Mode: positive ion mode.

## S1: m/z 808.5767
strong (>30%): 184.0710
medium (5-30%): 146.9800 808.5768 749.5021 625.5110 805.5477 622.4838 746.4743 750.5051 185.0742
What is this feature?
Ion formula probably C46H81NO8P+. What was isolated is the M+2 isotope of that ion. Retention time: 9.4 min.

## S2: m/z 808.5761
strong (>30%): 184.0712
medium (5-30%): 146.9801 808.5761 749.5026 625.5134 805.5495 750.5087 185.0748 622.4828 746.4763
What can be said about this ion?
Ion formula probably C46H81NO8P+. What was isolated is the M+2 isotope of that ion. Retention time: 9.4 min.

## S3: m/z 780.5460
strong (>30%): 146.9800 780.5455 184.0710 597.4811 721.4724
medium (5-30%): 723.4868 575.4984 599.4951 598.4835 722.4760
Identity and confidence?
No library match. Formula: undetermined. Losses from the precursor: C3H9N to 721.4724. Retention time: 9.4 min.

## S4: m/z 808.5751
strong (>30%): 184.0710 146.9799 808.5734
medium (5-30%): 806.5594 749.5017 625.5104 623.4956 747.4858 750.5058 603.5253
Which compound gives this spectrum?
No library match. Formula: undetermined. Losses from the precursor: C3H9N to 749.5017. Retention time: 9.5 min.

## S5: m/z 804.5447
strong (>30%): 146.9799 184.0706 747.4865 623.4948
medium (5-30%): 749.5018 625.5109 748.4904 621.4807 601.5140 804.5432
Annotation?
Ion formula probably C44H80NNaO8P+. Retention time: 9.6 min.

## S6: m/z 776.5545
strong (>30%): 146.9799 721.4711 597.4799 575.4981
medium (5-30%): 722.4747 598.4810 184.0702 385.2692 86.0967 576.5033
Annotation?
Ion formula probably C45H79NO7P+. Retention time: 9.6 min.

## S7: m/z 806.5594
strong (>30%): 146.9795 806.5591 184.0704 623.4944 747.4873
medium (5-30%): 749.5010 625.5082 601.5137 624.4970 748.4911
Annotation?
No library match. Formula: undetermined. Losses from the precursor: C3H9N to 747.4873. Retention time: 9.6 min.

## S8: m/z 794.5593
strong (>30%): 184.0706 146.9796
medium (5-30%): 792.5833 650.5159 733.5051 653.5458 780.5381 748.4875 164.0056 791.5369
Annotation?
Ion formula probably C45H79NO8P+. What was isolated is the M+2 isotope of that ion. Retention time: 9.7 min.

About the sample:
Organism or sample type: Mus musculus
Instrument: impact
Preparation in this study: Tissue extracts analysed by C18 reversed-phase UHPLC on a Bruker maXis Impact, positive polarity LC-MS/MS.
Material: vagina
Method: C18 RP-UHPLC positive maXis Impact
Treatment: Candida colonization
